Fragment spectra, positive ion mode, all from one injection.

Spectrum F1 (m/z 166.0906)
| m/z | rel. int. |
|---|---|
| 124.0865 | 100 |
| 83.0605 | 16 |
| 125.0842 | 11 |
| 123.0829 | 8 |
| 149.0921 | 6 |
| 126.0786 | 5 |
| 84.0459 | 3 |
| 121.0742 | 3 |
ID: Unknown. Retention time: 10.0 min.

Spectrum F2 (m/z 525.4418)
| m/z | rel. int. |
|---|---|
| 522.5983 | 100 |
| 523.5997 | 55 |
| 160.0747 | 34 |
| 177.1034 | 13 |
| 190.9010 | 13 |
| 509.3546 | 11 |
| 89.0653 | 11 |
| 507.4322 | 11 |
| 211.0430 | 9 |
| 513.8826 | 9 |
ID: Ion C34H57N2O2+, likely [M+H]+ of C34H56N2O2; structure open. Much of the strong signal is not assigned to this ion. Retention time: 9.2 min.

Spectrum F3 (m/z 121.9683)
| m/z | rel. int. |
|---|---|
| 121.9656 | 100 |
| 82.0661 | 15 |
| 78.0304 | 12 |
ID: Reads as inorganic or metal-containing ion. A better scan would help confirm this. Retention time: 10.2 min.

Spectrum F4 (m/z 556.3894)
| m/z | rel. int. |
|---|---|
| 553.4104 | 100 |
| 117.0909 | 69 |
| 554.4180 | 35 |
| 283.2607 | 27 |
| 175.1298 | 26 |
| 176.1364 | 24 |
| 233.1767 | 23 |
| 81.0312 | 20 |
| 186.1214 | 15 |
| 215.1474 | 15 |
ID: Low-mass fragments fit 117.0909 C6H13O2+. Retention time: 8.8 min.

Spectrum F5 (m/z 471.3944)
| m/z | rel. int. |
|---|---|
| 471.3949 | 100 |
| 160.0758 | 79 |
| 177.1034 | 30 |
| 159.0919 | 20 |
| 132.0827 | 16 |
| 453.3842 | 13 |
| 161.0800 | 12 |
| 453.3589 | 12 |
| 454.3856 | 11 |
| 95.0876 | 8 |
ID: [M+H]+ of C30H50N2O2; a weak lead is N-arachinoyl-5-hydroxytryptamide, CCCCCCCCCCCCCCCCCCCC(=O)NCCc1c[nH]c2ccc(O)cc12 or something close to it. A better scan would help confirm this. Retention time: 8.7 min.
Chance of each structure for C30H50N2O2 [M+H]+: 0.35 N-arachinoyl-5-hydroxytryptamide, CCCCCCCCCCCCCCCCCCCC(=O)NCCc1c[nH]c2ccc(O)cc12; 0.65 other
Assigned peaks: 471.3949 = C30H51N2O2+ (precursor); 453.3842 = C30H49N2O+ loss of H2O; 453.3589 = C30H47NO2+•; 160.0758 = C10H10NO+; 159.0919 = C10H11N2+

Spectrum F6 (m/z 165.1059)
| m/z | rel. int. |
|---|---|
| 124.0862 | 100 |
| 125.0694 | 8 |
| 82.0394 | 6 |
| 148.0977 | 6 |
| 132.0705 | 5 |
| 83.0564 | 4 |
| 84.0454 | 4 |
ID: Unknown. Retention time: 9.2 min.

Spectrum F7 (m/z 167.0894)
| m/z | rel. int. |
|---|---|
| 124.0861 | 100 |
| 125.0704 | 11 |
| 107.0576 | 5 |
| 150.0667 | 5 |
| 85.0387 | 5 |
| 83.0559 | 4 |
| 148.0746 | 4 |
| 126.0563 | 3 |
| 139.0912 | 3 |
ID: Ion formula probably C9H12NO2+. What was isolated is the M+1 isotope of that ion. Retention time: 10.0 min.

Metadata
Sample origin: Homo sapiens
Mass spectrometer: maXis impact HD
Extract: 90% ethanol-water
Material: stool (fecal swab)
Method: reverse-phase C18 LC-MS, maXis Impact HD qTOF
Project: American Gut Phase 1 - Metabolomics
Repository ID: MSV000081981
